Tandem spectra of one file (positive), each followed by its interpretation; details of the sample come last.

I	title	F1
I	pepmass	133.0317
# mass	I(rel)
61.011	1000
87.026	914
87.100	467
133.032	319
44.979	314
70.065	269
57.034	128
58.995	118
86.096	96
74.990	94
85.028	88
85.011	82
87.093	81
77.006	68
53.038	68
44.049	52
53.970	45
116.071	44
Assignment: Mass differences fit CH2O2 to 87.026. By mass alone: 85.028 C4H5O2+, 57.034 C3H5O+, 53.038 C4H5+. The spectrum may be mixed. Retention 863 s. Collision energy 50.

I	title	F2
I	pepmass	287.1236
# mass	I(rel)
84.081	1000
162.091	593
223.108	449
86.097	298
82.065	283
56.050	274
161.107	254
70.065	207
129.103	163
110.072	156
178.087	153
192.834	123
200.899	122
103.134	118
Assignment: Ion formula probably C12H19N2O6+. Estimated probability 0.52. Retention 863 s. Collision energy 50.
Peak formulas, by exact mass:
223.108 C11H15N2O3+ (CH2O2 + H2O lost)
178.087 C10H12NO2+
162.091 C10H12NO+
161.107 C10H13N2+
129.103 C6H13N2O+
86.097 C5H12N+
84.081 C5H10N+
82.065 C5H8N+
70.065 C4H8N+
56.050 C3H6N+

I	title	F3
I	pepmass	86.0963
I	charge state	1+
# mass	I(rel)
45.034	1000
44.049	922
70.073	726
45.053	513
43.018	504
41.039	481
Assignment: Ion formula probably C5H12N+. Some main peaks are unassigned, so the spectrum may be mixed. Retention 863 s. Collision energy 50.

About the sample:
MS platform: Thermo Orbitrap Exploris 240
Run type: pooled QC
Sample metadata: material: Bacterial cells
Title: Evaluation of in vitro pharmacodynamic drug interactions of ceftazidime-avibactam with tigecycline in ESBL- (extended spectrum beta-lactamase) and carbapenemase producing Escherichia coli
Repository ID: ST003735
